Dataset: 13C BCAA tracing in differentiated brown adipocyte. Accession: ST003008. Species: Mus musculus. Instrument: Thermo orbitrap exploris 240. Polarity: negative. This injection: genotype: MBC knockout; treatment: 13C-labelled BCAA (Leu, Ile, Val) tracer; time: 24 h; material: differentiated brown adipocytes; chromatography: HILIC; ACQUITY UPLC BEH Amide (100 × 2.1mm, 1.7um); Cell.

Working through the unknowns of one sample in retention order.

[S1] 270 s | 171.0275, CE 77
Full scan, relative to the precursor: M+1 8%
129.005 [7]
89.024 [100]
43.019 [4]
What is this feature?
Ion C5H8NaO5-, likely [M-H+HCOONa]- of C4H8O3; structure open. Another ion of the same compound would help confirm this.
Annotated peaks: 89.024 C3H5O3- (loss of C2H3NaO2)

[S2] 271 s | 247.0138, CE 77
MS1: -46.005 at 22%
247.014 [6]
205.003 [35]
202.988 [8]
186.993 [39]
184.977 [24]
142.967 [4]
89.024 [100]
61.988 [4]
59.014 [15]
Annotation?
Neutral losses: C2H2O to 205.003, C2H4O2 to 186.993. Low-mass fragments fit 89.024 C3H5O3-, 59.014 C2H3O2-.

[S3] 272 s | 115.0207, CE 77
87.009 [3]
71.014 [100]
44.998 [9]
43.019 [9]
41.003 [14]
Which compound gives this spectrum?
Low-mass fragments fit 43.019 C2H3O-, 41.003 C2HO-. The spectrum may be mixed.

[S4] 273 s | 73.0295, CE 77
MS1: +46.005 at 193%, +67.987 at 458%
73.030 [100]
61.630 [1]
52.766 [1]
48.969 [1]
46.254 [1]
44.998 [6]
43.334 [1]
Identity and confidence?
Ion formula C3H5O2-; adduct and structure open.
Annotated peaks: 73.030 C3H5O2- (precursor); 44.998 CHO2- (loss of C2H4)
Structure candidates for C3H6O2 [M-H]-, most likely first: propionate, CCC(=O)O (0.11); Hydroxyacetone, CC(=O)CO (0.04); other (0.85)

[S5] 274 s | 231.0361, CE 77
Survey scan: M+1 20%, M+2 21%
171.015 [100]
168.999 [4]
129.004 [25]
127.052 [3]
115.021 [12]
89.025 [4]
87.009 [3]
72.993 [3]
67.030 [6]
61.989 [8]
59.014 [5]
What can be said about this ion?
Neutral losses: C2H4O2 to 171.015.

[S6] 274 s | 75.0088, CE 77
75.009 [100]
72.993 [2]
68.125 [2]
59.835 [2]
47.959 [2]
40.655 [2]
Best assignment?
Ion formula C2H3O3-; adduct and structure open. This scan alone may not settle the call.

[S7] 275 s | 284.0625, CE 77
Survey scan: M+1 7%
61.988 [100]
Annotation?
Candidate ion formulas, none certain: C8H14NO10- 0.90.

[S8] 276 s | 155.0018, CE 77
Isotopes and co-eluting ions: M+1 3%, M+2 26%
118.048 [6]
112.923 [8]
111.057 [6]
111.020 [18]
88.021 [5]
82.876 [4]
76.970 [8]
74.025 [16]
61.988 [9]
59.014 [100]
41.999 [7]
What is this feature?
Tentative composition C3H7O5S-. This scan alone may not settle the call.
Annotated peaks: 76.970 CHO2S- (loss of C2H6O3); 59.014 C2H3O2- (loss of CH4O3S)

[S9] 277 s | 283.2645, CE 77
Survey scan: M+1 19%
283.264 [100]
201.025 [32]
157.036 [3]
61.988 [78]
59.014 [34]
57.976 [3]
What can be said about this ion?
Tentative composition C18H35O2-.

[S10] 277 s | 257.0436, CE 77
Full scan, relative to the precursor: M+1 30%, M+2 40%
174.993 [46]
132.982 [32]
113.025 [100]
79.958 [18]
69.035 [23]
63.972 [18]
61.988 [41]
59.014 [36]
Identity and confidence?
Low-mass fragments fit 113.025 C5H5O3-, 69.035 C4H5O-, 59.014 C2H3O2-.

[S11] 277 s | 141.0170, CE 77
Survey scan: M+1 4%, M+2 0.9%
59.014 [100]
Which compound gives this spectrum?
Ion C4H6NaO4-, likely [M+Na-2H]- of C4H8O4; structure open. Another ion of the same compound would help confirm this.
Annotated peaks: 59.014 C2H3O2- (loss of C2H3NaO2)

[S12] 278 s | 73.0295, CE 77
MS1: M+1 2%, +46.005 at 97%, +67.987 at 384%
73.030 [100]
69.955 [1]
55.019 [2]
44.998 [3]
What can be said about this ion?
Ion C3H5O2-, likely [M-H]- of C3H6O2; structure open.
Annotated peaks: 73.030 C3H5O2- (precursor); 55.019 C3H3O- (loss of H2O); 44.998 CHO2- (loss of C2H4)
Structure candidates for C3H6O2 [M-H]-, most likely first: propionate, CCC(=O)O (0.41); Hydroxyacetone, CC(=O)CO (0.19); Lactaldehyde, CC(O)C=O (0.06); other (0.34)

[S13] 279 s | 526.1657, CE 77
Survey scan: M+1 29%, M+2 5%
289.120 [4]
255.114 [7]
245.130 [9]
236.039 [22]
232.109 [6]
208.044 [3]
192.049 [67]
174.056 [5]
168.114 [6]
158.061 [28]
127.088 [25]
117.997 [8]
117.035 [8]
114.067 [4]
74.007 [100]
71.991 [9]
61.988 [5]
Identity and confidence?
Ion C26H28N3O7S-, likely [M-H]- of C26H29N3O7S; structure open.
Annotated peaks: 289.120 C15H17N2O4-; 255.114 C15H15N2O2-; 245.130 C14H17N2O2-; 236.039 C11H10NO3S-; 232.109 C12H14N3O2-; 192.049 C10H10NOS-; 174.056 C10H8NO2-; 168.114 C8H14N3O-; 158.061 C10H8NO-; 127.088 C6H11N2O-; 117.997 C3H4NO2S-; 117.035 C8H5O-; 114.067 C4H8N3O-; 74.007 C2H4NS-; 71.991 C2H2NS-

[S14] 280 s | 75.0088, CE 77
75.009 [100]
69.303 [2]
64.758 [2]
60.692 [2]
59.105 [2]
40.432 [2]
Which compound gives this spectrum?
Ion formula C2H3O3-; adduct and structure open. This scan alone may not settle the call.

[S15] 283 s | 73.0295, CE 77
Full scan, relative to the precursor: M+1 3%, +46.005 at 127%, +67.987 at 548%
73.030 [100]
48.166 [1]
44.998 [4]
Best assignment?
Ion formula C3H5O2-; adduct and structure open. This scan alone may not settle the call.
Annotated peaks: 73.030 C3H5O2- (precursor); 44.998 CHO2- (loss of C2H4)
Structure candidates for C3H6O2 [M-H]-, most likely first: propionate, CCC(=O)O (0.09); Hydroxyacetone, CC(=O)CO (0.04); other (0.87)
